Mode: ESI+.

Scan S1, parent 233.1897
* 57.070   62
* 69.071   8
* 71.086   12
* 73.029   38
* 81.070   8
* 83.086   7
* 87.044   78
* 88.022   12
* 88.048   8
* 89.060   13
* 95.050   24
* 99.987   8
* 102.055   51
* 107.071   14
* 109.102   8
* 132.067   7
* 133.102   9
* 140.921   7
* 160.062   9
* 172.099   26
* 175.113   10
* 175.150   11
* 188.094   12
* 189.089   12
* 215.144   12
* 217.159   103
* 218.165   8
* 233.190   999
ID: Best ion formula, uncertain: C16H25O+. This spectrum alone may not be enough to confirm it. Retention 5.0 min.

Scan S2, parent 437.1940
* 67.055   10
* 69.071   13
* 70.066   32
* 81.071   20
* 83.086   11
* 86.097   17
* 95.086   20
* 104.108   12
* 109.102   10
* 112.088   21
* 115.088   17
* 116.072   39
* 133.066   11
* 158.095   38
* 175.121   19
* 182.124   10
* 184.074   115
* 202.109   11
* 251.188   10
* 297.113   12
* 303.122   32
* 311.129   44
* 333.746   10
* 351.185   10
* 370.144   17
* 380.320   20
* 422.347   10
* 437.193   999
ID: Fragments with one fitting formula: 104.108 C5H14NO+, 95.086 C7H11+, 86.097 C5H12N+, 83.086 C6H11+, 81.071 C6H9+, 70.066 C4H8N+, 69.071 C5H9+, 67.055 C5H7+. Retention 5.0 min.

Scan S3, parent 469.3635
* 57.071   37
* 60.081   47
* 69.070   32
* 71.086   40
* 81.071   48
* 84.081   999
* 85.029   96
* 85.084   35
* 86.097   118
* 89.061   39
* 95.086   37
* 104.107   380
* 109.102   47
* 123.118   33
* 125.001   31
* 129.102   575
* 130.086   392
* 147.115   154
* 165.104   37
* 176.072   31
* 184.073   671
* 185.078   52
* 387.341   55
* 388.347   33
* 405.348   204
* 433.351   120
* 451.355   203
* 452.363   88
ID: Neutral losses: H2O to 451.355, CH2O2 + H2O to 405.348. Fragments with one fitting formula: 130.086 C6H12NO2+, 129.102 C6H13N2O+, 104.107 C5H14NO+, 86.097 C5H12N+, 85.029 C4H5O2+, 84.081 C5H10N+. Retention 5.0 min.

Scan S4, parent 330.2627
* 67.054   441 C5H7+
* 69.070   400 C5H9+
* 71.086   332 C5H11+
* 79.054   287 C6H7+
* 81.070   590 C6H9+
* 83.086   181 C6H11+
* 85.101   384 C6H13+
* 91.054   177 C7H7+
* 93.070   490 C7H9+
* 95.085   999 C7H11+
* 97.101   180 C7H13+
* 99.080   284 C6H11O+
* 105.070   173 C8H9+
* 107.085   319 C8H11+
* 109.101   197 C8H13+
* 113.096   537 C7H13O+
* 119.085   202 C9H11+
* 121.101   777 C9H13+
* 133.101   207 C10H13+
* 135.117   190 C10H15+
* 139.112   338 C9H15O+
* 147.117   321 C11H15+
* 149.096   218 C10H13O+
* 151.112   158 C10H15O+
* 165.127   220 C11H17O+
* 167.107   176 C10H15O2+
* 277.215   389 C18H29O2+ (loss of 2 H2O + NH3)
* 295.226   244 C18H31O3+ (loss of H2O + NH3)
ID: [M+NH4]+ of C18H32O4; a weak lead is CCCCCC1OC1CC1OC1CCCCCCCC(=O)O or something close to it. Retention 5.0 min.
Structure candidates for C18H32O4 [M+NH4]+, most likely first: CCCCCC1OC1CC1OC1CCCCCCCC(=O)O (0.41); something else (0.59)

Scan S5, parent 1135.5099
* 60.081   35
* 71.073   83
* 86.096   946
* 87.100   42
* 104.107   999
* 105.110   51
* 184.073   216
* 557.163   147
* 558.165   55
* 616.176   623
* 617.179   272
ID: Fragments with one fitting formula: 104.107 C5H14NO+, 86.096 C5H12N+. Retention 5.0 min.

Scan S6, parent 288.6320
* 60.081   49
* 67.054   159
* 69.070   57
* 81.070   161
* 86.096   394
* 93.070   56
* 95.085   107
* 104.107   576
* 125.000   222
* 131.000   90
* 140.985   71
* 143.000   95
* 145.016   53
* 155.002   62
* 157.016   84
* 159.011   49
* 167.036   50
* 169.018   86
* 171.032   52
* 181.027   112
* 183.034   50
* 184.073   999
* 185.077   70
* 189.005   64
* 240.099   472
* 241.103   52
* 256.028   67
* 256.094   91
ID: Fragments with one fitting formula: 86.096 C5H12N+, 81.070 C6H9+, 69.070 C5H9+, 67.054 C5H7+. Retention 5.0 min.

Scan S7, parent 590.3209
* 86.096   186 C5H12N+
* 104.107   999 C5H14NO+
* 105.110   44
* 146.982   147 C2H5NaO4P+
* 531.248   253 C27H41NaO7P+ (loss of C3H9N)
* 532.252   83
* 590.319   31 precursor
ID: Tentatively the lipid LPC 22:6 (C30H50NO7P, [M+Na]+). Retention 5.0 min.

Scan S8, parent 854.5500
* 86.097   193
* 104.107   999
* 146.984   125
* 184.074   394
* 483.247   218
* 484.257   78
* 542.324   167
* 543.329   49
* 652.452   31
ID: Fragments with one fitting formula: 104.107 C5H14NO+, 86.097 C5H12N+. Retention 5.0 min.

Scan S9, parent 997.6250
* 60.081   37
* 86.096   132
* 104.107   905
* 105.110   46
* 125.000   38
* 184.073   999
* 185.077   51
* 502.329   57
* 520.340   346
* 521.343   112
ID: Fragments with one fitting formula: 104.107 C5H14NO+, 86.096 C5H12N+. Retention 5.0 min.

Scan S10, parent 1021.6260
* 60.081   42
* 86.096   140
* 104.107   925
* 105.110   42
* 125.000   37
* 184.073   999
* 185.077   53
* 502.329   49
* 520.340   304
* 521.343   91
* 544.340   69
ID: Fragments with one fitting formula: 104.107 C5H14NO+, 86.096 C5H12N+. Retention 5.0 min.

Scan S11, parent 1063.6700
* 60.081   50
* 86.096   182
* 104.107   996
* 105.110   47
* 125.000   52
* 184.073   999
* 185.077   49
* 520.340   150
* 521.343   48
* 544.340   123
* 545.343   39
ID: Fragments with one fitting formula: 104.107 C5H14NO+, 86.096 C5H12N+. Retention 5.0 min.

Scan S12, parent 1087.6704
* 60.081   48 C3H10N+
* 86.096   182 C5H12N+
* 104.107   999 C5H14NO+
* 105.110   54
* 125.000   56 C2H6O4P+
* 184.073   992 C5H15NO4P+
* 185.077   49
* 520.340   77
* 544.340   88
* 568.339   54
ID: Best ion formula, uncertain: C56H101N2O14P2+. Retention 5.0 min.

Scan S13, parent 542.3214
* 60.081   47 C3H10N+
* 86.096   199 C5H12N+
* 104.107   999 C5H14NO+
* 125.000   56 C2H6O4P+
* 146.982   47
* 184.073   767 C5H15NO4P+
* 483.248   65 C25H40O7P+ (loss of C3H9N)
* 526.329   33
ID: Likely the lipid LPC 20:5 (C28H48NO7P, [M+H]+). Retention 5.1 min.

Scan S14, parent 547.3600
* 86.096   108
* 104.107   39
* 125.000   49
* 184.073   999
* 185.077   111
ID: Tentatively the lipid LPC 20:3 (C28H52NO7P, [M+H]+). The selected precursor is its M+1 isotope peak. Retention 5.1 min.

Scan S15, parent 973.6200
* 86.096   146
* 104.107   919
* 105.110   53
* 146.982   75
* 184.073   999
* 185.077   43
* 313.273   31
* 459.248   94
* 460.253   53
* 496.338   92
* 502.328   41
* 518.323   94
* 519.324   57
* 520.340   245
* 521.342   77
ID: Fragments with one fitting formula: 104.107 C5H14NO+, 86.096 C5H12N+. Retention 5.1 min.

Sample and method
Organism or sample type: Homo sapiens
Instrument: Q Exactive
Preparation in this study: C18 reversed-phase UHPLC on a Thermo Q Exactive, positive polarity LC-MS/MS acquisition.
Method: C18 RP-UHPLC, positive mode, Q Exactive
Material: blood plasma
Data set: ONR HumanStudy
MassIVE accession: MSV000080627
